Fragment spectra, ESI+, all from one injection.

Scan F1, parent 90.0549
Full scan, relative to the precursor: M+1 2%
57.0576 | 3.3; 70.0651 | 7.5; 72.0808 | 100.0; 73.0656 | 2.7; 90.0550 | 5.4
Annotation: Ion formula probably C3H8NO2+. Some main peaks are unassigned, so the spectrum may be mixed. It comes off at 7.0 min. CE 40.

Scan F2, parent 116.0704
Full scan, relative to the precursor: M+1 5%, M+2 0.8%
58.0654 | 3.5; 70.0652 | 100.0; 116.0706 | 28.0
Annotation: Likely Proline, O=C(O)C1CCCN1 (C5H9NO2, [M+H]+). It comes off at 7.1 min. CE 40.
Fragment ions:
70.0652 = C4H8N+ pyrrolinium (proline/pyrrolidine immonium)
116.0706 = C5H10NO2+ (precursor)
Structure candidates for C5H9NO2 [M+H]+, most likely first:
Proline, O=C(O)C1CCCN1 72%
other 28%

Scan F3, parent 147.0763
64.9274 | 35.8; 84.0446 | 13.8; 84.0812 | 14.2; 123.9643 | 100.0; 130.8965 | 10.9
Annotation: Ion formula C5H11N2O3+; adduct and structure open. Some main peaks are unassigned, so the spectrum may be mixed. The spectrum may be mixed. It comes off at 7.1 min. CE 40.

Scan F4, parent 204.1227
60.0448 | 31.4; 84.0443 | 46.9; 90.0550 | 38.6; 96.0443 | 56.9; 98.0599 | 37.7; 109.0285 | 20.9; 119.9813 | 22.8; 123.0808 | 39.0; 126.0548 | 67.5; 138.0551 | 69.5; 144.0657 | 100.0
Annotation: Ion formula C9H18NO4+; adduct and structure open. This scan alone may not settle the call. The spectrum may be mixed. It comes off at 7.2 min. CE 40.
Fragment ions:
60.0448 = C2H6NO+
84.0443 = C4H6NO+
90.0550 = C3H8NO2+
96.0443 = C5H6NO+
98.0599 = C5H8NO+
109.0285 = C6H5O2+ (loss of C3H13NO2)
123.0808 = C8H11O+ (loss of CH7NO3)
126.0548 = C6H8NO2+ (loss of C3H10O2)
138.0551 = C7H8NO2+ (loss of C2H10O2)
144.0657 = C6H10NO3+ (loss of C3H8O)
Structure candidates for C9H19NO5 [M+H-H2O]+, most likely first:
6-(hydroxymethyl)-3-(propan-2-ylamino)oxane-2,4,5-triol, CC(C)NC1C(O)OC(CO)C(O)C1O 6%
3-amino-6-(hydroxymethyl)-4-propan-2-yloxyoxane-2,5-diol, CC(C)OC1C(N)C(O)OC(CO)C1O 4%
other 90%

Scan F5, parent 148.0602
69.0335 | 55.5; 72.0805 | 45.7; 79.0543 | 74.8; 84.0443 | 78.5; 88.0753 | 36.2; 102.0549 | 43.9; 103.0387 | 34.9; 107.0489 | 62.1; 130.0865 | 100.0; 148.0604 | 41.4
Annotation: Ion formula C5H10NO4+; adduct and structure open. The spectrum may be mixed. It comes off at 7.3 min. CE 40.
Fragment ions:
69.0335 = C4H5O+ (loss of CH5NO3)
84.0443 = C4H6NO+ (loss of CH2O2 + H2O)
102.0549 = C4H8NO2+ (loss of CH2O2)
103.0387 = C4H7O3+ (loss of CH3NO)
148.0604 = C5H10NO4+ (precursor)

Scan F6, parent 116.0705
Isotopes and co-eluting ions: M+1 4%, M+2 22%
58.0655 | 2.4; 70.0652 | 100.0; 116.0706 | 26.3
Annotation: [M+H]+ of C5H9NO2; best candidate, uncertain: Proline, O=C(O)C1CCCN1. It comes off at 7.3 min. CE 40.
Fragment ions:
70.0652 = C4H8N+ (loss of CH2O2)
116.0706 = C5H10NO2+ (precursor)
Structure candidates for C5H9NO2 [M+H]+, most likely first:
Proline, O=C(O)C1CCCN1 59%
other 41%

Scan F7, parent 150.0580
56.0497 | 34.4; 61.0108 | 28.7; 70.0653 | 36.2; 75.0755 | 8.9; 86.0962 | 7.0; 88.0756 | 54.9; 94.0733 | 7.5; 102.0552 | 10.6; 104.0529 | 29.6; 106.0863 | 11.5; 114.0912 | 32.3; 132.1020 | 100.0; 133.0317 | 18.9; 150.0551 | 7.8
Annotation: Fragments with one fitting formula: 102.0552 C4H8NO2+, 88.0756 C4H10NO+, 86.0962 C5H12N+, 70.0653 C4H8N+, 56.0497 C3H6N+. Possible markers: 70.0653 (proline immonium). The spectrum may be mixed. It comes off at 7.3 min. CE 40.

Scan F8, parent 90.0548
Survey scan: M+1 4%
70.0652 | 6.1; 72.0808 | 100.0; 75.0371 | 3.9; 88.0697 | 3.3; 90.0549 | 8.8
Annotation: Ion formula probably C3H8NO2+. Some main peaks are unassigned, so the spectrum may be mixed. It comes off at 7.4 min. CE 40.

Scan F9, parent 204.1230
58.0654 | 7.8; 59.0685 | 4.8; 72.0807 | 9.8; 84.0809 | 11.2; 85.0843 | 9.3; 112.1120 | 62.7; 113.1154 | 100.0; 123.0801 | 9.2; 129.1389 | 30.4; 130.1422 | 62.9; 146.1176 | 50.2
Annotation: Ion formula C9H18NO4+; adduct and structure open. This scan alone may not settle the call. Some main peaks are unassigned, so the spectrum may be mixed. The spectrum may be mixed. It comes off at 7.5 min. CE 40.

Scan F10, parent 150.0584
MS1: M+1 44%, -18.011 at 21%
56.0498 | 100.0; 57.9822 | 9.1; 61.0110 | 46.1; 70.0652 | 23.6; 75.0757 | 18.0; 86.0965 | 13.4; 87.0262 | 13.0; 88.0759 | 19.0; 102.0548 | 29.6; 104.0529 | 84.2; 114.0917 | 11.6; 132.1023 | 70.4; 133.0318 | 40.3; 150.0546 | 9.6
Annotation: Mass differences fit NH3 to 133.0318, CH2O2 to 104.0529, CH4S to 102.0548. Fragments with one fitting formula: 102.0548 C4H8NO2+, 88.0759 C4H10NO+, 86.0965 C5H12N+, 70.0652 C4H8N+, 56.0498 C3H6N+. Possible markers: 70.0652 (proline immonium). It comes off at 7.5 min. CE 40.

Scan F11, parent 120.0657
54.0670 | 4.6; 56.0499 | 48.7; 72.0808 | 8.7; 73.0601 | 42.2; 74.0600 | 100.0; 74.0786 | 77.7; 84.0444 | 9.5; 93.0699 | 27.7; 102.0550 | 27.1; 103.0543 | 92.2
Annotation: C4H10NO3+; most likely C4H9NO3 as [M+H]+. No structure assigned. The spectrum may be mixed. It comes off at 7.6 min. CE 40.

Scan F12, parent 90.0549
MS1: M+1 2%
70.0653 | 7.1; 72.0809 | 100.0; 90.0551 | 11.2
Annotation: Ion formula C3H8NO2+; adduct and structure open. Some main peaks are unassigned, so the spectrum may be mixed. It comes off at 7.6 min. CE 40.

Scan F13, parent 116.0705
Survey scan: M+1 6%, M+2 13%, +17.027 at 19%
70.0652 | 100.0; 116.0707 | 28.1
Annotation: C5H10NO2+; most likely C5H9NO2 as [M+H]+. No structure assigned. It comes off at 7.7 min. CE 40.
Fragment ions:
70.0652 = C4H8N+ (loss of CH2O2)
116.0707 = C5H10NO2+ (precursor)
Structure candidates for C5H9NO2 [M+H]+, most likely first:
Proline, O=C(O)C1CCCN1 34%
other 66%

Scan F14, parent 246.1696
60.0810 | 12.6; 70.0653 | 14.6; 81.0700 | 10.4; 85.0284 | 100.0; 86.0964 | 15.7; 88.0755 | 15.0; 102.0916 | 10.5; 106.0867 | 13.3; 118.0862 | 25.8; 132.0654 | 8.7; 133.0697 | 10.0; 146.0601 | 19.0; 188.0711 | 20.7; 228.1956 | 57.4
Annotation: Ion formula probably C12H24NO4+. It comes off at 7.7 min. CE 40.
Fragment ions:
60.0810 = C3H10N+
70.0653 = C4H8N+
81.0700 = C6H9+
85.0284 = C4H5O2+
86.0964 = C5H12N+
88.0755 = C4H10NO+
102.0916 = C5H12NO+
106.0867 = C4H12NO2+
118.0862 = C5H12NO2+
132.0654 = C5H10NO3+

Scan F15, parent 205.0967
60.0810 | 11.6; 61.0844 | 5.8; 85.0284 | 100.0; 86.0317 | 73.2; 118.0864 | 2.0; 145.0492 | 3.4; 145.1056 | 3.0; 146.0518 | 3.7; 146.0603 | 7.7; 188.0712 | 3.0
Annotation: Likely Tryptophan, NC(Cc1c[nH]c2ccccc12)C(=O)O (C11H12N2O2, [M+H]+). This scan alone may not settle the call. The spectrum may be mixed. It comes off at 7.8 min. CE 40.
Fragment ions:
85.0284 = C4H5O2+
146.0603 = C9H8NO+ (loss of C2H5NO)
Structure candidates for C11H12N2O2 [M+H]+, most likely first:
Tryptophan, NC(Cc1c[nH]c2ccccc12)C(=O)O 81%
other 19%

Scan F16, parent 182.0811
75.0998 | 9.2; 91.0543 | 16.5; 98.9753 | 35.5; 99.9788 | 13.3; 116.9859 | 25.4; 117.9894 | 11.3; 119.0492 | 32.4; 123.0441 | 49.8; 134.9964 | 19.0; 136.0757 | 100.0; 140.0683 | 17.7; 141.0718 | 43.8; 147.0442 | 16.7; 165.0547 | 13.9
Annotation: C9H12NO3+; most likely C9H11NO3 as [M+H]+. No structure assigned. The spectrum may be mixed. It comes off at 7.8 min. CE 40.
Fragment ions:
91.0543 = C7H7+ (loss of C2H5NO3)
119.0492 = C8H7O+ (loss of CH5NO2)
123.0441 = C7H7O2+ (loss of C2H5NO)
136.0757 = C8H10NO+ (loss of CH2O2)
147.0442 = C9H7O2+ (loss of H2O + NH3)
165.0547 = C9H9O3+ (loss of NH3)
Structure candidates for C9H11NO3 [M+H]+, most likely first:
Tyrosine, NC(Cc1ccc(O)cc1)C(=O)O 33%
o-Tyrosine, NC(Cc1ccccc1O)C(=O)O 5%
other 62%

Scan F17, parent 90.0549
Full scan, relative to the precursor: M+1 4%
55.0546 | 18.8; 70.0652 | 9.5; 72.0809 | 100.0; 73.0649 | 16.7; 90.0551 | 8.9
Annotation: Ion formula C3H8NO2+; adduct and structure open. Some main peaks are unassigned, so the spectrum may be mixed. It comes off at 7.8 min. CE 40.

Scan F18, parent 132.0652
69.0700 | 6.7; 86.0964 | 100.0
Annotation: Ion formula C5H10NO3+; adduct and structure open. This scan alone may not settle the call. Some main peaks are unassigned, so the spectrum may be mixed. The spectrum may be mixed. It comes off at 7.9 min. CE 40.

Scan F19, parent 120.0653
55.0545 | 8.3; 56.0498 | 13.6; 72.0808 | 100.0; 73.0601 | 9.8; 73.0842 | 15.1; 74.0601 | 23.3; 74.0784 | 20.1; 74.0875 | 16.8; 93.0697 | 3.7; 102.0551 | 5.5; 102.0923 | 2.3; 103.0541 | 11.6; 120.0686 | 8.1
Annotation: C4H10NO3+; most likely C4H9NO3 as [M+H]+. No structure assigned. The spectrum may be mixed. It comes off at 8.0 min. CE 40.

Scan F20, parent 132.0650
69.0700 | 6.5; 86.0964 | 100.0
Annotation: Ion formula C5H10NO3+; adduct and structure open. This scan alone may not settle the call. Some main peaks are unassigned, so the spectrum may be mixed. It comes off at 8.1 min. CE 40.

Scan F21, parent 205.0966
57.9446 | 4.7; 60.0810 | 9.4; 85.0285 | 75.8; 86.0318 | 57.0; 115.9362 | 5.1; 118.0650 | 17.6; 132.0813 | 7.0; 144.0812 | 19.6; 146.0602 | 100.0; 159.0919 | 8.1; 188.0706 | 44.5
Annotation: Likely Tryptophan, NC(Cc1c[nH]c2ccccc12)C(=O)O (C11H12N2O2, [M+H]+). The spectrum may be mixed. It comes off at 8.1 min. CE 40.
Fragment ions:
85.0285 = C4H5O2+
118.0650 = C8H8N+ (*c1c[nH]c2ccccc12)
132.0813 = C9H10N+ (*Cc1c[nH]c2ccccc12)
144.0812 = C10H10N+ (loss of CH3NO2)
146.0602 = C9H8NO+ (loss of C2H5NO)
159.0919 = C10H11N2+ tryptophan immonium
188.0706 = C11H10NO2+ (loss of NH3)
Structure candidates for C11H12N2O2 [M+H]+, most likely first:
Tryptophan, NC(Cc1c[nH]c2ccccc12)C(=O)O 88%
other 12%

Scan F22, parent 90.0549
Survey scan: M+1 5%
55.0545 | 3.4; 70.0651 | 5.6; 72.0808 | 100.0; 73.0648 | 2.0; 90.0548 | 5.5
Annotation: Ion formula C3H8NO2+; adduct and structure open. Some main peaks are unassigned, so the spectrum may be mixed. It comes off at 8.2 min. CE 40.

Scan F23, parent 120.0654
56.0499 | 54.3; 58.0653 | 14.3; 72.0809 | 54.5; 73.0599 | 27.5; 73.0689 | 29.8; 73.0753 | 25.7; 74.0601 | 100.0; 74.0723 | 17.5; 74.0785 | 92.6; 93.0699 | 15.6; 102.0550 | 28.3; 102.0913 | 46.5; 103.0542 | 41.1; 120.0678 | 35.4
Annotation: C4H10NO3+; most likely C4H9NO3 as [M+H]+. No structure assigned. The spectrum may be mixed. It comes off at 8.2 min. CE 40.

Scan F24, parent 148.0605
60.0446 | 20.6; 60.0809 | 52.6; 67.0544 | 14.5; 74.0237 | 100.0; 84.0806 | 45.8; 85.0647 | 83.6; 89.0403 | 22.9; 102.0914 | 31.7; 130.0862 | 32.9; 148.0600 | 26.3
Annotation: C5H10NO4+; most likely C5H9NO4 as [M+H]+. No structure assigned. The spectrum may be mixed. It comes off at 8.2 min. CE 40.

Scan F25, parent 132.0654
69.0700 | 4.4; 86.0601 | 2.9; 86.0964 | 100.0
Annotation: Ion formula C5H10NO3+; adduct and structure open. This scan alone may not settle the call. Some main peaks are unassigned, so the spectrum may be mixed. The spectrum may be mixed. It comes off at 8.3 min. CE 40.

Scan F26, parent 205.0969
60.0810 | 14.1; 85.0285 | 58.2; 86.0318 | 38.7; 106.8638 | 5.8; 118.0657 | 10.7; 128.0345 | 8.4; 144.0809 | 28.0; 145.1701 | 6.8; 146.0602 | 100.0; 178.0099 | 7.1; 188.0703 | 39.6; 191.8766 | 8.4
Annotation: Mass differences fit NH3 to 188.0703. Fragments with one fitting formula: 144.0809 C10H10N+, 85.0285 C4H5O2+, 60.0810 C3H10N+. Possible markers: 85.0285 (the acylcarnitine marker). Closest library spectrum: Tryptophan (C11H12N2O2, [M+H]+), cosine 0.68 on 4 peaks; too weak to name it. The spectrum may be mixed. It comes off at 8.3 min. CE 40.

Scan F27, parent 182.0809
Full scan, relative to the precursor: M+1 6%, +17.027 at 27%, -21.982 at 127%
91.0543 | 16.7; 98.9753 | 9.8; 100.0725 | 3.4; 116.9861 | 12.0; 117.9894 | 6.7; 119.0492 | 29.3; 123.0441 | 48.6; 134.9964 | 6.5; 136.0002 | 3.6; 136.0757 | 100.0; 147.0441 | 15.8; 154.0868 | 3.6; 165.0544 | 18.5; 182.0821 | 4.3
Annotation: Likely Tyrosine, NC(Cc1ccc(O)cc1)C(=O)O (C9H11NO3, [M+H]+). It comes off at 8.4 min. CE 40.
Fragment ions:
91.0543 = C7H7+ benzyl/tropylium
119.0492 = C8H7O+ (loss of CH5NO2)
123.0441 = C7H7O2+ (loss of C2H5NO)
136.0757 = C8H10NO+ tyrosine immonium
147.0441 = C9H7O2+ (loss of H2O + NH3)
165.0544 = C9H9O3+ (loss of NH3)
182.0821 = C9H12NO3+ (precursor)
Structure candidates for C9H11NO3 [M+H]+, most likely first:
Tyrosine, NC(Cc1ccc(O)cc1)C(=O)O 89%
other 11%

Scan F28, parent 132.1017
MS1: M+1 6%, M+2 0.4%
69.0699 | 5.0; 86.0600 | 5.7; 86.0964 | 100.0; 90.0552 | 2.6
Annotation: [M+H]+ of C6H13NO2; a weak lead is Isoleucine, CCC(C)C(N)C(=O)O or something close to it. Likely class: Carboxylic acids and derivatives. It comes off at 8.4 min. CE 40.
Fragment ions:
69.0699 = C5H9+ (loss of CH5NO2)
86.0600 = C4H8NO+ (loss of C2H6O)
86.0964 = C5H12N+ (loss of CH2O2)
Structure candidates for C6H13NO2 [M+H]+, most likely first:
Isoleucine, CCC(C)C(N)C(=O)O 32%
Leucine, CC(C)CC(N)C(=O)O 9%
Norleucine, CCCCC(N)C(=O)O 3%
other 56%

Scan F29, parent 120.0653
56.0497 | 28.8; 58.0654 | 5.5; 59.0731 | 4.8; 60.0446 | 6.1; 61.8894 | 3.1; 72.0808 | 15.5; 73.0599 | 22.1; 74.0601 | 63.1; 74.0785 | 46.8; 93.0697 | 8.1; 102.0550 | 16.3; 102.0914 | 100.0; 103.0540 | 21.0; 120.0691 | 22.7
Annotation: Ion formula C4H10NO3+; adduct and structure open. The spectrum may be mixed. It comes off at 8.4 min. CE 40.

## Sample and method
Sample origin: Mus musculus
Acquired on: Thermo Q Exactive Orbitrap
Material: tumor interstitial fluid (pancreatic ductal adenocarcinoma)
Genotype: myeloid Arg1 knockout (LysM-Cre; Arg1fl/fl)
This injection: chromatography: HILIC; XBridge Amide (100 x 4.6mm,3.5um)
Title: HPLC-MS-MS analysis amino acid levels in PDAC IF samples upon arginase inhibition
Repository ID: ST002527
